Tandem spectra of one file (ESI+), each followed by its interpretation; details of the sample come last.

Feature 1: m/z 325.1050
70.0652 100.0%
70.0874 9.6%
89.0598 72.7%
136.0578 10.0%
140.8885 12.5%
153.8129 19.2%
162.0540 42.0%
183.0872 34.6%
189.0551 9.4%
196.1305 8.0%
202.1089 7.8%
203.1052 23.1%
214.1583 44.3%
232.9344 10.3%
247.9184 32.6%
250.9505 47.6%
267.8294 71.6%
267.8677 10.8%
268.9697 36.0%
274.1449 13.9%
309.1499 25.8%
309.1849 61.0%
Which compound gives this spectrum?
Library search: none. No formula scored well. RT 9.8 min.

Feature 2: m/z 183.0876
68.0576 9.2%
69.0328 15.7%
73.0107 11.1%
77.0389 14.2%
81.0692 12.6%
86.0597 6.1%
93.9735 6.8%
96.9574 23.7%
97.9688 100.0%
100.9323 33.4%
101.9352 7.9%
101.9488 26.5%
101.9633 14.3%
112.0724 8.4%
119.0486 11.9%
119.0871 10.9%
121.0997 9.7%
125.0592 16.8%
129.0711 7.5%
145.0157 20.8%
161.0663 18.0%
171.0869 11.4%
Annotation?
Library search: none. No formula scored well. RT 9.9 min.

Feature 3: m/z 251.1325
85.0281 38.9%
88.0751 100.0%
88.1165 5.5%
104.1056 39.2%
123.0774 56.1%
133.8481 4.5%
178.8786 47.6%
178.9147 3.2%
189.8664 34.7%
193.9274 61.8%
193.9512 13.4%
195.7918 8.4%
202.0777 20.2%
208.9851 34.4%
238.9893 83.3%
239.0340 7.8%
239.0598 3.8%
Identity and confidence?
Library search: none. No formula scored well. RT 10.0 min.

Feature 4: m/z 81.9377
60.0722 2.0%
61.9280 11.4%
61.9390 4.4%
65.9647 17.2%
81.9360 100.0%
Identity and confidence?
Reads as inorganic or metal-containing ion. Estimated probability 0.65. RT 10.3 min.

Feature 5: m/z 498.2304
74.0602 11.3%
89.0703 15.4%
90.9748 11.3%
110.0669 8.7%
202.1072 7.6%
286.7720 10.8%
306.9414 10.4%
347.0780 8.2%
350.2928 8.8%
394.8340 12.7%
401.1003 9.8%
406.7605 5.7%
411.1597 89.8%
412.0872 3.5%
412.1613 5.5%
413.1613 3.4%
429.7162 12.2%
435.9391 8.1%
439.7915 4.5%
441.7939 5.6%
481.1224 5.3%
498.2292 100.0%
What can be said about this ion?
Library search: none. No formula scored well. RT 10.4 min.

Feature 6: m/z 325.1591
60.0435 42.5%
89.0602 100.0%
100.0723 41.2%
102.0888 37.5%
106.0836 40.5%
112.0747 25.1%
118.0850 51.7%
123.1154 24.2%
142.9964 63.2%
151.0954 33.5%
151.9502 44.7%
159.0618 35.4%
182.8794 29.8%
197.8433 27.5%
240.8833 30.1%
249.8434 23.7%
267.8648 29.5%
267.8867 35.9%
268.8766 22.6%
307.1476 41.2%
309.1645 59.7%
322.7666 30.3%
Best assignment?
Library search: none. No formula scored well. Neutral losses: H2O to 307.1476. RT 10.5 min.

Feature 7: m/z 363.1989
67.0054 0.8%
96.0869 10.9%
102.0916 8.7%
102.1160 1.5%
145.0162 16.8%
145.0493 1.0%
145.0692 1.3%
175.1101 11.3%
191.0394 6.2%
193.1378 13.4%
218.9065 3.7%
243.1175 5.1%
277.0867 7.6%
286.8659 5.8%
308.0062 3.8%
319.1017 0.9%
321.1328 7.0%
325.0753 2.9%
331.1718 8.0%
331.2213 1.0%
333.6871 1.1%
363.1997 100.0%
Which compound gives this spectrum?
Tentative composition C15H32NaO8+. This ion alone may not settle the call. RT 10.8 min.

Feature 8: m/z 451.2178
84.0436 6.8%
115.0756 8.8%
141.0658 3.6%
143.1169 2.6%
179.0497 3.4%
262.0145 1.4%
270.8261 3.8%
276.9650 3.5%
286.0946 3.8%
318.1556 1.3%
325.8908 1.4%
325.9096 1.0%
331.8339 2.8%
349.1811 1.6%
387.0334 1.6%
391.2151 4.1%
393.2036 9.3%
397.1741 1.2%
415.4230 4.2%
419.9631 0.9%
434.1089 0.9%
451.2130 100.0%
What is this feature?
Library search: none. No formula scored well. RT 10.8 min.

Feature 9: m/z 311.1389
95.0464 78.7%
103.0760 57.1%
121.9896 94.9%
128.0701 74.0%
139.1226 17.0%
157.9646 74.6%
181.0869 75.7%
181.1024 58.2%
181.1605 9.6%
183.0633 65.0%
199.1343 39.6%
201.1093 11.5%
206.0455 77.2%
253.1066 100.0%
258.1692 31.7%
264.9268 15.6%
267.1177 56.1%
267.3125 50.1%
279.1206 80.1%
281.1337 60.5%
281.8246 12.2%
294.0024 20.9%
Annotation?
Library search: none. No formula scored well. RT 10.9 min.

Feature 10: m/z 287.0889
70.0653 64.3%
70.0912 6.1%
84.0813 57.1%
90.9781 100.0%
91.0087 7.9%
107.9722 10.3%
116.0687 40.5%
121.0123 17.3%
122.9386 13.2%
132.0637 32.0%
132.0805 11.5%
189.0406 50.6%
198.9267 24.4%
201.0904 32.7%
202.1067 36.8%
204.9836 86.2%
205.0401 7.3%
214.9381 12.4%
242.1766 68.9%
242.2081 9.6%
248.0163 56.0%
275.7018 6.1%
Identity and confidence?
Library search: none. No formula scored well. RT 11.0 min.

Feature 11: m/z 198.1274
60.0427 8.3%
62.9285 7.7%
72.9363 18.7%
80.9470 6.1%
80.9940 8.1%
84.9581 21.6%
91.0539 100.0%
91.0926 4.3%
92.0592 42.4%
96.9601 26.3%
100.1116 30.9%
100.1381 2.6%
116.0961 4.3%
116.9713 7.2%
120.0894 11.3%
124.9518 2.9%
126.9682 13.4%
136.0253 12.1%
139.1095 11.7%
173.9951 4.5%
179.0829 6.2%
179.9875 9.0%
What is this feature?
Tentative composition C14H16N+. Much of the strong signal is not assigned to this ion. RT 11.3 min.

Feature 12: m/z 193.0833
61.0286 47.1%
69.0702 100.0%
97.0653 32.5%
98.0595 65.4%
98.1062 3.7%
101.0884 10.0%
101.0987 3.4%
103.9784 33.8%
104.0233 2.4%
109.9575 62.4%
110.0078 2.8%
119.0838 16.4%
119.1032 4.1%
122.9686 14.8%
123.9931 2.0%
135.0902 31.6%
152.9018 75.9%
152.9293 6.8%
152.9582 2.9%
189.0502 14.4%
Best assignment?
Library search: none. No formula scored well. Neutral losses: C2H2O3 to 119.0838. RT 11.3 min.

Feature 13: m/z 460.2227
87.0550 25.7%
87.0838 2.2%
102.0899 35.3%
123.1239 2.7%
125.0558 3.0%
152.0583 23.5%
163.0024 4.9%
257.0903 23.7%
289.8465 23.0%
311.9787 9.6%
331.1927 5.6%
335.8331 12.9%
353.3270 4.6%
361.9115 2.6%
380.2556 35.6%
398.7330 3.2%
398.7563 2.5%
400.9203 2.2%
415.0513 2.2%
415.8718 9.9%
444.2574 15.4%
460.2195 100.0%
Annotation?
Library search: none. No formula scored well. Neutral losses: HPO3 to 380.2556. RT 11.4 min.

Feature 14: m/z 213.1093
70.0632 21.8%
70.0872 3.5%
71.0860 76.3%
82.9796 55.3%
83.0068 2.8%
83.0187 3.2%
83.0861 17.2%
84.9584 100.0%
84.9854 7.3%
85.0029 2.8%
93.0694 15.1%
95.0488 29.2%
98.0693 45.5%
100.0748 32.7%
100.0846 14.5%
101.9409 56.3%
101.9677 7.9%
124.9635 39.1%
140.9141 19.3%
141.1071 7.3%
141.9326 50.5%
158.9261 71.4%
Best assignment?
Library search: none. No formula scored well. RT 11.6 min.

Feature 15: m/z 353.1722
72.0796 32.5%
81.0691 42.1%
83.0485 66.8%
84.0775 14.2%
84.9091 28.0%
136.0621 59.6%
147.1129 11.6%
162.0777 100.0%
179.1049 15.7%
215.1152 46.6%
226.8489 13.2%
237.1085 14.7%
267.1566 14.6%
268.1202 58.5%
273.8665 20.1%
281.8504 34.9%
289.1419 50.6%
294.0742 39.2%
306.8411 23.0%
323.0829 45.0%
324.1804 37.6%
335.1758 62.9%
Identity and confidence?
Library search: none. No formula scored well. RT 11.6 min.

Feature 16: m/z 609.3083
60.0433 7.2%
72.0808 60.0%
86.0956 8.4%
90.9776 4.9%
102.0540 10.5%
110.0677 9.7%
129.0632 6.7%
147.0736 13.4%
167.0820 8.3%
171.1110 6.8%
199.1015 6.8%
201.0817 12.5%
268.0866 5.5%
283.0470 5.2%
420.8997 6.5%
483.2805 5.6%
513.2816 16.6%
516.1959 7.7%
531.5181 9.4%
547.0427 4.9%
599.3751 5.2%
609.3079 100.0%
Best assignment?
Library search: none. No formula scored well. RT 11.6 min.

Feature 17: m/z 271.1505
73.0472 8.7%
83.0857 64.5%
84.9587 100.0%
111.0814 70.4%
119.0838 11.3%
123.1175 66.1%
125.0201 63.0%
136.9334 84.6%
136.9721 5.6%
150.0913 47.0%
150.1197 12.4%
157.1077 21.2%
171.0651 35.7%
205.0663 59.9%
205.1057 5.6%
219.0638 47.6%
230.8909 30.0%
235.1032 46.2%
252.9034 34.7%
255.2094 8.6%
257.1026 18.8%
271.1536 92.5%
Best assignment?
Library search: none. No formula scored well. RT 11.8 min.

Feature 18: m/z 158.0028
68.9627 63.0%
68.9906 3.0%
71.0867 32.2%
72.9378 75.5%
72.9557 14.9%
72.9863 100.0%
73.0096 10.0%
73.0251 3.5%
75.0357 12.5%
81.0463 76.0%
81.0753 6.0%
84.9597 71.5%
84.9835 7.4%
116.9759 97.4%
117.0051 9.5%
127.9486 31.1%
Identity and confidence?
Reads as inorganic or metal-containing ion. Estimated probability 0.65. RT 11.9 min.

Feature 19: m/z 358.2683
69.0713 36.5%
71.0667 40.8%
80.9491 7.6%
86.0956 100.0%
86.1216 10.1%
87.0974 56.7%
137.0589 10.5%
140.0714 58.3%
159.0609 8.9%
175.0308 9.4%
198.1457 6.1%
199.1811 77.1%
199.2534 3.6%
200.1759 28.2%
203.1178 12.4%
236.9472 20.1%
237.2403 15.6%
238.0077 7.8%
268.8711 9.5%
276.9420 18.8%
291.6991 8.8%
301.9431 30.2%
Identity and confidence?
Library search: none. No formula scored well. RT 11.9 min.

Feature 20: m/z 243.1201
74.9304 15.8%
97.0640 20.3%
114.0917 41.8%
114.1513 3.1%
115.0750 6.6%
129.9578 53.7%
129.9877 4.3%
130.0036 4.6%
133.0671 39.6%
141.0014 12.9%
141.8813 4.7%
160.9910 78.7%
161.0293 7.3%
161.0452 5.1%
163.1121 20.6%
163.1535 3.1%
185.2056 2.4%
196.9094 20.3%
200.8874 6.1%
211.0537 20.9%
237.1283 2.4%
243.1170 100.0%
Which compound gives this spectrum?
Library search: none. No formula scored well. RT 12.0 min.

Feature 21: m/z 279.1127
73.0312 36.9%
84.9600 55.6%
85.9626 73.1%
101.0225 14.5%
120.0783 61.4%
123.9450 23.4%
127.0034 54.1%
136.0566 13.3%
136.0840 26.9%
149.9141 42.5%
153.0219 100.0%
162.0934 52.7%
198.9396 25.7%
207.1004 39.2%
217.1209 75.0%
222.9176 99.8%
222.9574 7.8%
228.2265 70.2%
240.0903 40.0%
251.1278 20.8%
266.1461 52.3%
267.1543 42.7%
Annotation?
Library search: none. No formula scored well. RT 12.1 min.

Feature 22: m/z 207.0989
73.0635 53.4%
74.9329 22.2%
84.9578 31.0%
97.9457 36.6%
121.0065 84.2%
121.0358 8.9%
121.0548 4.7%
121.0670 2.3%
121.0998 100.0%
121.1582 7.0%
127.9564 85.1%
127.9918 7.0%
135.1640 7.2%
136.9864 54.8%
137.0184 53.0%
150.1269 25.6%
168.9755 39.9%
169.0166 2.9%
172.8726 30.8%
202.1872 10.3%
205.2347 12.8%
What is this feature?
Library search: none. No formula scored well. Neutral losses: C3H2O3 to 121.0998. RT 12.2 min.

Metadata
Sample origin: Homo sapiens
MS platform: 6540 Q-TOF LC/MS
This injection: time: 16 h; treatment: IL-12/IL-18 cytokines; material: MAIT cells (CD161+ TCR Va7.2+), intracellular extract
Study: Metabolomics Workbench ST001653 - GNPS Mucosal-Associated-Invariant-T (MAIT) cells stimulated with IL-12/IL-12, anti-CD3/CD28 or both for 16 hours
